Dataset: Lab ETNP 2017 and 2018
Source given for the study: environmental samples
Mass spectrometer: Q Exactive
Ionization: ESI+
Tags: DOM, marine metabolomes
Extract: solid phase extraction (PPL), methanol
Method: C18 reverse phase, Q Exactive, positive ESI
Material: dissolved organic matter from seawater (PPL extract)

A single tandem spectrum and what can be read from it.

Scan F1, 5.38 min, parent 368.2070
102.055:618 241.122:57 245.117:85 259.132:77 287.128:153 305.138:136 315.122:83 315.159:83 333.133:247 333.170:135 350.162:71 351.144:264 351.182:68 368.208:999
The ion is C19H30NO6+. This scan alone may not settle the call. Confidence 0.97.
Annotated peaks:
- 241.122 C16H17O2+
- 259.132 C16H19O3+
- 287.128 C17H19O4+
- 305.138 C17H21O5+
- 315.159 C19H23O4+
- 333.170 C19H25O5+
- 351.182 C19H27O6+
- 368.208 C19H30NO6+ (precursor)
